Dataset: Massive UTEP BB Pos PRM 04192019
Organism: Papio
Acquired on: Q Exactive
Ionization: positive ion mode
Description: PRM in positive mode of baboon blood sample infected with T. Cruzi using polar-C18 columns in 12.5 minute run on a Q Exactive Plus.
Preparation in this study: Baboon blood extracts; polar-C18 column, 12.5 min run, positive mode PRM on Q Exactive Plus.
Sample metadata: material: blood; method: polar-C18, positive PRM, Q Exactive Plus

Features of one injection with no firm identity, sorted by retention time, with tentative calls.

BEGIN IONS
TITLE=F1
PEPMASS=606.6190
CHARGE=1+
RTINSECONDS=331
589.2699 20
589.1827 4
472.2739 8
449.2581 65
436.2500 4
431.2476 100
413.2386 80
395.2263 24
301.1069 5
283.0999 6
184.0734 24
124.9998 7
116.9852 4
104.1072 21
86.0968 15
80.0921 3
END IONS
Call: Fragments with one fitting formula: 104.1072 C5H14NO+, 86.0968 C5H12N+. Often a marker: 104.1072 (choline); isomers are possible.

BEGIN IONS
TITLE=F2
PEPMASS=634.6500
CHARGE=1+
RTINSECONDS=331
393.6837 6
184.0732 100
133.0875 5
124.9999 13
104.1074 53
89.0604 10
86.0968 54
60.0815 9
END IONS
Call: Fragments with one fitting formula: 104.1074 C5H14NO+, 89.0604 C4H9O2+, 86.0968 C5H12N+, 60.0815 C3H10N+. Often a marker: 104.1074 (choline); isomers are possible.

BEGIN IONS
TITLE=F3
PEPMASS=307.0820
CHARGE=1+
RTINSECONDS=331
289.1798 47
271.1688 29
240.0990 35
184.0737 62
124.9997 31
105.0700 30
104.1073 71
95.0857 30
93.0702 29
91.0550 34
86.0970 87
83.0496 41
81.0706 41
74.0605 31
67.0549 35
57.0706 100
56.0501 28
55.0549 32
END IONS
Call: Fragments with one fitting formula: 105.0700 C8H9+, 104.1073 C5H14NO+, 95.0857 C7H11+, 93.0702 C7H9+, 91.0550 C7H7+, 86.0970 C5H12N+, 81.0706 C6H9+, 74.0605 C3H8NO+, 67.0549 C5H7+, 57.0706 C4H9+, 56.0501 C3H6N+, 55.0549 C4H7+. Often a marker: 104.1073 (choline), 91.0550 (benzyl or tropylium); isomers are possible.
